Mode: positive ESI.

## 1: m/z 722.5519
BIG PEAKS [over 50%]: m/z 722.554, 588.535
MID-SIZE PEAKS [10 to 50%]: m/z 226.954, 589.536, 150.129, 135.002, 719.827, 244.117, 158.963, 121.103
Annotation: Small ions: 150.129 C10H16N+, 121.103 C9H13+. No formula scored well. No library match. RT = 843 s

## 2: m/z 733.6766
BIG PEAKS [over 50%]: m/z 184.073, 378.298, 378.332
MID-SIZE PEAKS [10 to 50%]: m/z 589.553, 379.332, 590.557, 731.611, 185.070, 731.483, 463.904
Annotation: No formula scored well. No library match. RT = 773 s

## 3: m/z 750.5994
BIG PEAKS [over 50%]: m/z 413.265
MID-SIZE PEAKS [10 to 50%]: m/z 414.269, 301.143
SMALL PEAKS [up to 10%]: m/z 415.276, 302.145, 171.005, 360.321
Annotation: Candidate ion formulas, none certain: C41H85NO8P+ (79% of fragment height). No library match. RT = 797 s

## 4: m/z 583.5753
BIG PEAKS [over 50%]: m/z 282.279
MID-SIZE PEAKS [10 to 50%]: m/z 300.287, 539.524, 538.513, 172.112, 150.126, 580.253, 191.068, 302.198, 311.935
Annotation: Mass differences fit C2H7N to 538.513. Candidate ion formulas, none certain: C36H75N2O3+ (65% of fragment height). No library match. RT = 819 s

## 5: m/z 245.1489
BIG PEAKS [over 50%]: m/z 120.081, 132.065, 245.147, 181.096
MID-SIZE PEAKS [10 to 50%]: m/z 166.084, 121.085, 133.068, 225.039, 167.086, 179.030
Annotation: Small ions: 132.065 C5H10NO3+. Candidate ion formulas, none certain: C11H21N2O4+ (57% of fragment height). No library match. RT = 41 s

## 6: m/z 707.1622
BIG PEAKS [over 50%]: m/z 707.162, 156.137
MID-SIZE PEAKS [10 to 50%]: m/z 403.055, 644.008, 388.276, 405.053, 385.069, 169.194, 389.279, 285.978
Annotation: Small ions: 169.194 C12H25+. No formula scored well. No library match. RT = 608 s

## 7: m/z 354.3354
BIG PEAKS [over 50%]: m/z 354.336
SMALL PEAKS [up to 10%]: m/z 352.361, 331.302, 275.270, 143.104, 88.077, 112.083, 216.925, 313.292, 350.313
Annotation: Small ions: 88.077 C4H10NO+. No formula scored well. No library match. RT = 789 s

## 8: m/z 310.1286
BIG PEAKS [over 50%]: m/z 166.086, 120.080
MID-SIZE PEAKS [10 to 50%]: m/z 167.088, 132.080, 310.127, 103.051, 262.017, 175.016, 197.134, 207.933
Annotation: Best ion formula, uncertain: C15H20NO6+. Some main peaks are unassigned, so the spectrum may be mixed. RT = 42 s

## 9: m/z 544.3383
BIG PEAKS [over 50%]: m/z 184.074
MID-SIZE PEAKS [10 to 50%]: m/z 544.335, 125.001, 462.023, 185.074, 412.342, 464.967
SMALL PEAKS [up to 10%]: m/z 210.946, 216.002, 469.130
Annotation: Tentatively the lipid LPC 20:4 (C28H50NO7P, [M+H]+). Estimated probability 0.50. RT = 524 s.
Annotated peaks: m/z 544.335 C28H51NO7P+ precursor | m/z 412.342 C24H46NO4+ | m/z 125.001 C2H6O4P+

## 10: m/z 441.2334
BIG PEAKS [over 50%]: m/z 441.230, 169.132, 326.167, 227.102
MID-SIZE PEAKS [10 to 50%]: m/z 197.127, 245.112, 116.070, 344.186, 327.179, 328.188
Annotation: C20H33N4O7+; most likely C20H32N4O7 as [M+H]+. No structure assigned. A better scan would help confirm this. Estimated probability 0.78. RT = 84 s.
Possible structures for C20H32N4O7 [M+H]+ (probability): CC(C)C(NC(=O)C1CCCN1)C(=O)NC(CCC(=O)O)C(=O)N1CCCC1C(=O)O (in silico), p=0.16 | none of these, p=0.84
Annotated peaks: m/z 441.230 C20H33N4O7+ precursor | m/z 328.188 C15H26N3O5+ | m/z 326.167 C15H24N3O5+ | m/z 245.112 C10H17N2O5+ | m/z 227.102 C10H15N2O4+ | m/z 197.127 C10H17N2O2+ | m/z 169.132 C9H17N2O+ | m/z 116.070 C5H10NO2+

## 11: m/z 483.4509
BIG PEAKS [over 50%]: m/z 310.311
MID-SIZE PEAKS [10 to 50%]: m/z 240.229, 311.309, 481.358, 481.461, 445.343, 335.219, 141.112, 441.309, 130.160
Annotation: Small ions: 130.160 C8H20N+. No formula scored well. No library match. RT = 850 s

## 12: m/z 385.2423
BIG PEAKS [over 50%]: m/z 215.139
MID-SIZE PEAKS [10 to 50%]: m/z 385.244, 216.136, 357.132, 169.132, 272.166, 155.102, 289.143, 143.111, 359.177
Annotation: Best ion formula, uncertain: C18H33N4O5+. A better scan would help confirm this. Estimated probability 0.75. RT = 186 s.
Annotated peaks: m/z 385.244 C18H33N4O5+ precursor | m/z 272.166 C17H22NO2+ | m/z 215.139 C10H19N2O3+ | m/z 169.132 C9H17N2O+

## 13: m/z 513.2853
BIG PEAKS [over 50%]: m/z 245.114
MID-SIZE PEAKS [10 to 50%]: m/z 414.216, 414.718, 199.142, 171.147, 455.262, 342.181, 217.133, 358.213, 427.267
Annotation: No formula scored well. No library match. RT = 288 s

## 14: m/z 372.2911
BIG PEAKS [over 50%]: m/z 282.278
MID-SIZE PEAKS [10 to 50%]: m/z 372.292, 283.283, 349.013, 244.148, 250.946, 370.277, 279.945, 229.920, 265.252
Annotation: Candidate ion formulas, none certain: C24H38NO2+ (32% of fragment height). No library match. RT = 707 s

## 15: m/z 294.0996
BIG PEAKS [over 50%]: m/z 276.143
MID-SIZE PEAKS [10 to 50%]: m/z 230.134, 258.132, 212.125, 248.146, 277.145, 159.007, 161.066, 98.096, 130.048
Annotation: Small ions: 98.096 C6H12N+. No formula scored well. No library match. RT = 26 s

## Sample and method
Species: Streptococcus sp. C150
MS platform: maXis
Material: biofilm extract
Study: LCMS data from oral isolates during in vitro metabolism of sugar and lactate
